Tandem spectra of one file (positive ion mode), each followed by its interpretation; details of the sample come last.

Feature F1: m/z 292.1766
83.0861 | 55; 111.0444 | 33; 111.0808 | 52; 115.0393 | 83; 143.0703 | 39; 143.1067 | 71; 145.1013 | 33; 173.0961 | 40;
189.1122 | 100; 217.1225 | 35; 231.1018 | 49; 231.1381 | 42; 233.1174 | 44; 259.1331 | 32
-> Small ions: 145.1013 C11H13+, 115.0393 C5H7O3+, 111.0808 C7H11O+, 83.0861 C6H11+. Formula candidates: C13H26NO6+ (score 0.25, explains 63%). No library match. Elutes at 8.4 min.

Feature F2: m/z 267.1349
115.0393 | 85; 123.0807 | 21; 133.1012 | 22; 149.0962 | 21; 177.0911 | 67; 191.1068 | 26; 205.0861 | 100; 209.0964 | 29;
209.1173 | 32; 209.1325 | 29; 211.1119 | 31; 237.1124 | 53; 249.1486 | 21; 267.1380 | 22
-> Tentative composition C13H19N2O4+. The call may need more than this one scan. Estimated probability 0.67. Elutes at 8.2 min.
Assigned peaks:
209.1173 C12H17O3+ (CH2N2O lost)
205.0861 C12H13O3+ (CH6N2O lost)
191.1068 C12H15O2+ (CH4N2O2 lost)
177.0911 C11H13O2+ (C2H6N2O2 lost)
149.0962 C10H13O+ (C3H6N2O3 lost)
133.1012 C10H13+ (C3H6N2O4 lost)
123.0807 C8H11O+ (C5H8N2O3 lost)
115.0393 C5H7O3+ (C8H12N2O lost)

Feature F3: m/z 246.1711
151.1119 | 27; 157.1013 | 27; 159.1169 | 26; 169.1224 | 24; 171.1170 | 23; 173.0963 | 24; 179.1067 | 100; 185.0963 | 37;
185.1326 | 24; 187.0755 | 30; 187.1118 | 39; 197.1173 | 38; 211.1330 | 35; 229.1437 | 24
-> C12H24NO4+; most likely C12H20O4 as [M+NH4]+. No structure assigned. Elutes at 7.5 min.

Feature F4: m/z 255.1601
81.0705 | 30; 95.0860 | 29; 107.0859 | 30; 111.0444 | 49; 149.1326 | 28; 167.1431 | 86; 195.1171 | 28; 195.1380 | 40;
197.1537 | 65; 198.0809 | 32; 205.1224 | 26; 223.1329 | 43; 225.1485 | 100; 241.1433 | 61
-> Tentative composition C14H23O4+. Estimated probability 0.88. Elutes at 8.2 min.
Assigned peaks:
241.1433 C13H21O4+ (CH2 lost)
225.1485 C13H21O3+ (CH2O lost)
223.1329 C13H19O3+ (CH4O lost)
205.1224 C13H17O2+ (CH6O2 lost)
197.1537 C12H21O2+ (C2H2O2 lost)
195.1380 C12H19O2+ (C2H4O2 lost)
167.1431 C11H19O+ (C3H4O3 lost)
149.1326 C11H17+ (C3H6O4 lost)
111.0444 C6H7O2+ (C8H16O2 lost)
107.0859 C8H11+ (C6H12O4 lost)
95.0860 C7H11+ (C7H12O4 lost)
81.0705 C6H9+ (C8H14O4 lost)
Chance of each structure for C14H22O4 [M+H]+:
aspergillide A, CC1CCCC=CC2CCC(O)C(CC(=O)O1)O2 (0.07)
COC(=O)C1C(=O)OC(C)(C)C2CCC(C)CC12 (0.04)
other (0.89)

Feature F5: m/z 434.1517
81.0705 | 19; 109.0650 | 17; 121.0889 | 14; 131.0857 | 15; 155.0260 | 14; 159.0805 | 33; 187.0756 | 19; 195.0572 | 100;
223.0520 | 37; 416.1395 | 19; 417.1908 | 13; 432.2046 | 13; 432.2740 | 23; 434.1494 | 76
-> Losses from the precursor: H2O to 416.1395. Small ions: 131.0857 C10H11+, 81.0705 C6H9+. Formula candidates: C18H30NO7P2+ (score 0.28, explains 86%). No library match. Elutes at 7.7 min.

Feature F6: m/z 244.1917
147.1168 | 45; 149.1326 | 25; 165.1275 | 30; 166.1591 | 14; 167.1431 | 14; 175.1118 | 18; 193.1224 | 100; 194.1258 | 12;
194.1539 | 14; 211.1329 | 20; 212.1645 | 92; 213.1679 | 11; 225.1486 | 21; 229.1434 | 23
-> Composition C13H26NO3+; not identified further. Estimated probability 0.99. Elutes at 8.3 min.
Assigned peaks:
212.1645 C12H22NO2+ (CH4O lost)
194.1539 C12H20NO+ (CH6O2 lost)
167.1431 C11H19O+ (C2H7NO2 lost)
166.1591 C11H20N+ (C2H6O3 lost)
165.1275 C11H17O+ (C2H9NO2 lost)
149.1326 C11H17+ (C2H9NO3 lost)
147.1168 C11H15+ (C2H11NO3 lost)

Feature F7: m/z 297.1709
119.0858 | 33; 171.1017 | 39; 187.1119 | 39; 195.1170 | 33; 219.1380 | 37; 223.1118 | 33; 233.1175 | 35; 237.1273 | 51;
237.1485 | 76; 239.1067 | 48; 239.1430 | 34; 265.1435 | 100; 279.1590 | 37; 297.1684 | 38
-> C16H25O5+; most likely C16H24O5 as [M+H]+. No structure assigned. Estimated probability 0.71. Elutes at 8.1 min.
Assigned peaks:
297.1684 C16H25O5+ precursor
279.1590 C16H23O4+ (H2O lost)
265.1435 C15H21O4+ (CH4O lost)
237.1485 C14H21O3+ (C2H4O2 lost)
233.1175 C14H17O3+ (C2H8O2 lost)
219.1380 C14H19O2+ (C2H6O3 lost)
195.1170 C15H15+ (CH10O5 lost)
187.1119 C13H15O+ (C3H10O4 lost)
171.1017 C9H15O3+ (C7H10O2 lost)
119.0858 C9H11+ (C7H14O5 lost)

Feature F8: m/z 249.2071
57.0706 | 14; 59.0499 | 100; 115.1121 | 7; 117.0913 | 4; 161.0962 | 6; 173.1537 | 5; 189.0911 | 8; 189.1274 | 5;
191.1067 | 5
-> C13H29O4+; most likely C13H28O4 as [M+H]+. No structure assigned. Likely class: Organooxygen compounds. A better scan would help confirm this. Estimated probability 0.90. Elutes at 8.3 min.
Assigned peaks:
173.1537 C10H21O2+ (C3H8O2 lost)
117.0913 C6H13O2+ (C7H16O2 lost)
115.1121 C7H15O+ (C6H14O3 lost)
59.0499 C3H7O+ (C10H22O3 lost)
57.0706 C4H9+ (C9H20O4 lost)

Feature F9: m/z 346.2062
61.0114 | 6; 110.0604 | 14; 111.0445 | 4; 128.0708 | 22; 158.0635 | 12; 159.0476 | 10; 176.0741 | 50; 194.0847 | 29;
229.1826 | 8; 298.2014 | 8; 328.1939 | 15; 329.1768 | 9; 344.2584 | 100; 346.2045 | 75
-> Losses from the precursor: H2O to 328.1939. Small ions: 110.0604 C6H8NO+. No formula scored well. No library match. Elutes at 7.5 min.

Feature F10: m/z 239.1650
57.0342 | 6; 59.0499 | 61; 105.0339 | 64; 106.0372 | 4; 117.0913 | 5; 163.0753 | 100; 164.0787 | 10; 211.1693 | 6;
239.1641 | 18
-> C14H23O3+; most likely C14H22O3 as [M+H]+. No structure assigned. A better scan would help confirm this. Estimated probability 0.77. Elutes at 7.6 min.
Assigned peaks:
239.1641 C14H23O3+ precursor
211.1693 C13H23O2+ (CO lost)
117.0913 C6H13O2+ (C8H10O lost)
105.0339 C7H5O+ (C7H18O2 lost)
59.0499 C3H7O+ (C11H16O2 lost)
57.0342 C3H5O+ (C11H18O2 lost)

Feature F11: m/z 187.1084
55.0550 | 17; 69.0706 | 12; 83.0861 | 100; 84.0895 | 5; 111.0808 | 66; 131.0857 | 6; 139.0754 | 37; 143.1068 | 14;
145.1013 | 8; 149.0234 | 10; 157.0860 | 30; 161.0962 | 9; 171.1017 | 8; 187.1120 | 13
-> C8H15N2O3+; most likely C8H14N2O3 as [M+H]+. No structure assigned. Estimated probability 0.82. Elutes at 8.1 min.
Assigned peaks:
111.0808 C7H11O+ (CH4N2O2 lost)
83.0861 C6H11+ (C2H4N2O3 lost)
69.0706 C5H9+ (C3H6N2O3 lost)
55.0550 C4H7+ (C4H8N2O3 lost)

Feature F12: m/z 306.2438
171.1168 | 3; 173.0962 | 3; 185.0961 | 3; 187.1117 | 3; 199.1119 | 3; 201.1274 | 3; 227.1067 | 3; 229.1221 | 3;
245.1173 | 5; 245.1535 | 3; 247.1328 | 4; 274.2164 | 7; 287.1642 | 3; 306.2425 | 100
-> Composition C19H32NO2+; not identified further. Elutes at 7.8 min.

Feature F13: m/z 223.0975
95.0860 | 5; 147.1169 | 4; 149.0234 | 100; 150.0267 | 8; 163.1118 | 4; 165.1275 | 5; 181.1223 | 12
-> Tentatively Monobutyl phthalate, CCCCOC(=O)c1ccccc1C(=O)O (C12H14O4, [M+H]+). Likely class: Benzene and substituted derivatives. Estimated probability 0.56. Elutes at 7.9 min.
Assigned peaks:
149.0234 C8H5O3+ (C4H10O lost)
95.0860 C7H11+ (C5H4O4 lost)
Chance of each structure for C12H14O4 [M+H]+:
Monobutyl phthalate, CCCCOC(=O)c1ccccc1C(=O)O (0.56)
Diethyl phthalate, CCOC(=O)c1ccccc1C(=O)OCC (0.27)
other (0.17)

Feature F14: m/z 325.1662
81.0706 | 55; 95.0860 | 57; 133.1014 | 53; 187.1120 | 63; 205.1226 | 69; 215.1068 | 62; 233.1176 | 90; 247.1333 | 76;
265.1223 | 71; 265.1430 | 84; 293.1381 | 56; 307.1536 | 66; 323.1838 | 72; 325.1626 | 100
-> C17H25O6+; most likely C17H24O6 as [M+H]+. No structure assigned. Estimated probability 0.83. Elutes at 8.0 min.
Assigned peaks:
325.1626 C17H25O6+ precursor
307.1536 C17H23O5+ (H2O lost)
293.1381 C16H21O5+ (CH4O lost)
265.1430 C15H21O4+ (C2H4O2 lost)
247.1333 C15H19O3+ (C2H6O3 lost)
233.1176 C14H17O3+ (C3H8O3 lost)
215.1068 C14H15O2+ (C3H10O4 lost)
205.1226 C13H17O2+ (C4H8O4 lost)
187.1120 C13H15O+ (C4H10O5 lost)
133.1014 C10H13+ (C7H12O6 lost)
95.0860 C7H11+
81.0706 C6H9+

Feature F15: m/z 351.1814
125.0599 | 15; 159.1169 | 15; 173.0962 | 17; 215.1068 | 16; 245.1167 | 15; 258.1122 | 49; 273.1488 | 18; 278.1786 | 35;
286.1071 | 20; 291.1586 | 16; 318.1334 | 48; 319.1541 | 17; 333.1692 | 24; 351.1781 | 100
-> Losses from the precursor: H2O to 333.1692, CH4O to 319.1541, C2H4O2 to 291.1586. Small ions: 159.1169 C12H15+. No formula scored well. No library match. Elutes at 8.1 min.

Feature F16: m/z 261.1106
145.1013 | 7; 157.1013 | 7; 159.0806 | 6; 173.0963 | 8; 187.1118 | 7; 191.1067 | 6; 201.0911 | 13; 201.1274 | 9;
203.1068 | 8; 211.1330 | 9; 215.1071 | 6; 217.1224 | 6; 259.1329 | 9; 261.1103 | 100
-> C13H18NaO4+; most likely C13H18O4 as [M+Na]+. No structure assigned. Estimated probability 0.82. Elutes at 7.4 min.
Assigned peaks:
261.1103 C13H18NaO4+ precursor
203.1068 C13H15O2+ (H3NaO2 lost)
201.0911 C13H13O2+ (H5NaO2 lost)
191.1067 C12H15O2+ (CH3NaO2 lost)
187.1118 C13H15O+ (H3NaO3 lost)
173.0963 C12H13O+ (CH5NaO3 lost)
159.0806 C11H11O+ (C2H7NaO3 lost)
157.1013 C12H13+ (CH5NaO4 lost)
145.1013 C11H13+ (C2H5NaO4 lost)

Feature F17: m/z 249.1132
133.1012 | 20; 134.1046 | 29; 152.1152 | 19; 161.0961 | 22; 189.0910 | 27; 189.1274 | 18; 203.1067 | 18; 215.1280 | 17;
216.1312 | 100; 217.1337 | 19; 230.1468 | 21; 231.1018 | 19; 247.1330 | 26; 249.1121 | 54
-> Tentative composition C14H17O4+. Elutes at 7.8 min.

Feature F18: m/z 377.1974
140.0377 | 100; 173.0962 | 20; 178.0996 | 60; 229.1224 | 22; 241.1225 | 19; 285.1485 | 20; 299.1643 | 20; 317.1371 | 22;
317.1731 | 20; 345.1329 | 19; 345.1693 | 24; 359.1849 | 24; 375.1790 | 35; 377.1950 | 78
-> C21H29O6+; most likely C21H28O6 as [M+H]+. No structure assigned. Estimated probability 0.91. Elutes at 8.4 min.
Assigned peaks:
377.1950 C21H29O6+ precursor
359.1849 C21H27O5+ (H2O lost)
345.1693 C20H25O5+ (CH4O lost)
299.1643 C19H23O3+ (C2H6O3 lost)
285.1485 C18H21O3+ (C3H8O3 lost)
241.1225 C16H17O2+ (C5H12O4 lost)
229.1224 C15H17O2+ (C6H12O4 lost)
178.0996 C11H14O2+•
173.0962 C12H13O+

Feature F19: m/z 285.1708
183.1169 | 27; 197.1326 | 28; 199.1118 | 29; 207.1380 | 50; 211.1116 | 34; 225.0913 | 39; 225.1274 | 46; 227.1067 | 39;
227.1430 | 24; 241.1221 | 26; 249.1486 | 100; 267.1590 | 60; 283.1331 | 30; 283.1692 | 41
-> Tentatively Dihydroartemisinin, CC1CCC2C(C)C(O)OC3OC4(C)CCC1C32OO4 (C15H24O5, [M+H]+). Estimated probability 0.56. Elutes at 8.1 min.
Assigned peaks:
267.1590 C15H23O4+ (H2O lost)
249.1486 C15H21O3+ (2 H2O lost)
207.1380 C13H19O2+ (C2H6O3 lost)
199.1118 C14H15O+ (CH10O4 lost)
183.1169 C14H15+ (CH10O5 lost)
Chance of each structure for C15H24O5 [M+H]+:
Dihydroartemisinin, CC1CCC2C(C)C(O)OC3OC4(C)CCC1C32OO4 (0.56)
CC1CCC2C(C)C(O)OC3OCC4(C)CC1C32OO4 (0.14)
COC1OC2OC3(C)CC4C(C)CCC(C1C)C24OO3 (0.05)
other (0.25)

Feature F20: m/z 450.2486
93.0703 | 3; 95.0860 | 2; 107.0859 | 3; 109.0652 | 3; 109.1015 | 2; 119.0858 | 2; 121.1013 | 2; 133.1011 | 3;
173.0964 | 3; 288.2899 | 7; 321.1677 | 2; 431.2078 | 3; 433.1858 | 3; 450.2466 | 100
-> C22H37NNaO7+; most likely C22H37NO7 as [M+Na]+. No structure assigned. Another ion of the same compound would help confirm this. Estimated probability 0.82. Elutes at 8.6 min.
Assigned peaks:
450.2466 C22H37NNaO7+ precursor
321.1677 C16H26NaO5+ (C6H11NO2 lost)
173.0964 C12H13O+
133.1011 C10H13+
119.0858 C9H11+
109.1015 C8H13+
109.0652 C7H9O+
107.0859 C8H11+
95.0860 C7H11+
93.0703 C7H9+

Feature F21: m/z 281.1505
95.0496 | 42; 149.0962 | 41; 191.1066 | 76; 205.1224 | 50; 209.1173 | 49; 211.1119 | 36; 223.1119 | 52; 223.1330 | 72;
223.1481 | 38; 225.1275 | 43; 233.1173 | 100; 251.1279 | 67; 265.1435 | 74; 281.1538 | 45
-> Small ions: 95.0496 C6H7O+. No formula scored well. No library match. Elutes at 8.2 min.

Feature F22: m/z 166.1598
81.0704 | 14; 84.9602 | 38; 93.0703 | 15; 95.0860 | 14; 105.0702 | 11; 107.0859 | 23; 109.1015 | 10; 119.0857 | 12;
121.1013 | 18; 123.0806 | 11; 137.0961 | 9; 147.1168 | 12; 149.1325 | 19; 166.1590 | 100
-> Tentative composition C11H20N+. Elutes at 8.3 min.

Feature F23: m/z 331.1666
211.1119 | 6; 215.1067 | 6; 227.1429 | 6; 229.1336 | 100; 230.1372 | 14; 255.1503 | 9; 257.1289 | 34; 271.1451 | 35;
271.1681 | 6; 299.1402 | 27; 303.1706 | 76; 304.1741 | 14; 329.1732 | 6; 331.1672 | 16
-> Tentative composition C18H23N2O4+. Estimated probability 0.75. Elutes at 8.5 min.
Assigned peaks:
331.1672 C18H23N2O4+ precursor
303.1706 C17H23N2O3+ (CO lost)
299.1402 C17H19N2O3+ (CH4O lost)
271.1451 C16H19N2O2+ (C2H4O2 lost)
257.1289 C15H17N2O2+ (C3H6O2 lost)
255.1503 C16H19N2O+ (C2H4O3 lost)
229.1336 C14H17N2O+ (C4H6O3 lost)
227.1429 C16H19O+ (C2H4N2O3 lost)
215.1067 C14H15O2+ (C4H8N2O2 lost)
211.1119 C15H15O+ (C3H8N2O3 lost)

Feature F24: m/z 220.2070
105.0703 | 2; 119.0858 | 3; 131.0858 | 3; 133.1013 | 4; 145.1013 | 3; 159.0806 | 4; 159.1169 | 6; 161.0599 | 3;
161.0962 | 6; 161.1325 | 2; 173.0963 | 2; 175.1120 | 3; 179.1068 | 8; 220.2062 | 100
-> Tentative composition C15H26N+. Elutes at 7.9 min.

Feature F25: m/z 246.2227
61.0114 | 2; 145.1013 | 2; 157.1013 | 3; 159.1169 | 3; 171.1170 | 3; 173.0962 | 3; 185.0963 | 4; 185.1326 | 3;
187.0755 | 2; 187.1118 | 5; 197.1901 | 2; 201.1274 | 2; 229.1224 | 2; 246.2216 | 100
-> Tentative composition C17H28N+. Elutes at 8.1 min.

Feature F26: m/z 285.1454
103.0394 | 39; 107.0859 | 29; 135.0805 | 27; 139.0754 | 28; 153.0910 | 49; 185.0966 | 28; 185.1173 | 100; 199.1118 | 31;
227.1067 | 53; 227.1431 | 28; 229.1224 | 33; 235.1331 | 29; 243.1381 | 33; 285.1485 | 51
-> Small ions: 107.0859 C8H11+, 103.0394 C4H7O3+. No formula scored well. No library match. Elutes at 7.5 min.

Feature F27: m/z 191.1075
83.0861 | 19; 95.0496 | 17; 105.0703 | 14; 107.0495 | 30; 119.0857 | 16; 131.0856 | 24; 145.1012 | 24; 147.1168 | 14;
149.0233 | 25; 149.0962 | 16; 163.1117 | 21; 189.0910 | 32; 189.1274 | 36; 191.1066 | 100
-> Composition C12H15O2+; not identified further. Estimated probability 1.00. Elutes at 8.2 min.
Assigned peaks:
191.1066 C12H15O2+ precursor
163.1117 C11H15O+ (CO lost)
149.0962 C10H13O+ (C2H2O lost)
147.1168 C11H15+ (CO2 lost)
145.1012 C11H13+ (CH2O2 lost)
131.0856 C10H11+ (C2H4O2 lost)
119.0857 C9H11+ (C3H4O2 lost)
107.0495 C7H7O+ (C5H8O lost)
105.0703 C8H9+ (C4H6O2 lost)
95.0496 C6H7O+ (C6H8O lost)
83.0861 C6H11+ (C6H4O2 lost)

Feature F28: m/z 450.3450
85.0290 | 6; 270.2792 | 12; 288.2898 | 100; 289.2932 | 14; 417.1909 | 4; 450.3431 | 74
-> Tentative composition C23H48NO7+. Estimated probability 0.57. Elutes at 8.6 min.
Assigned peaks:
450.3431 C23H48NO7+ precursor
288.2898 C17H38NO2+ (C6H10O5 lost)
270.2792 C17H36NO+ (C6H12O6 lost)
85.0290 C4H5O2+

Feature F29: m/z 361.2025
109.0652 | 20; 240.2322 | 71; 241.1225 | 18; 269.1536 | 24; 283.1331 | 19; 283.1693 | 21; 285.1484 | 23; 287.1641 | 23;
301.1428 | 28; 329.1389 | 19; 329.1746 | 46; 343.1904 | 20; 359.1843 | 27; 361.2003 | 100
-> C21H29O5+; most likely C21H28O5 as [M+H]+. No structure assigned. Estimated probability 0.91. Elutes at 8.5 min.
Assigned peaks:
361.2003 C21H29O5+ precursor
343.1904 C21H27O4+ (H2O lost)
329.1746 C20H25O4+ (CH4O lost)
301.1428 C18H21O4+ (C3H8O lost)
287.1641 C18H23O3+ (C3H6O2 lost)
285.1484 C18H21O3+ (C3H8O2 lost)
283.1693 C19H23O2+ (C2H6O3 lost)
283.1331 C18H19O3+ (C3H10O2 lost)
269.1536 C18H21O2+ (C3H8O3 lost)
241.1225 C16H17O2+ (C5H12O3 lost)
109.0652 C7H9O+

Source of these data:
Listed for the study as a whole: Synechococcus, environmental samples
MS platform: Q Exactive HF-X
Preparation in this study: Solid-phase extracted (PPL) marine DOM samples; LC-MS/MS on Q Exactive HF-X, positive ionisation, MS2 acquisition.
Method: positive mode, MS2, Q Exactive HF-X
Study: DOM Interlab-LCMS 2021 - lab 18
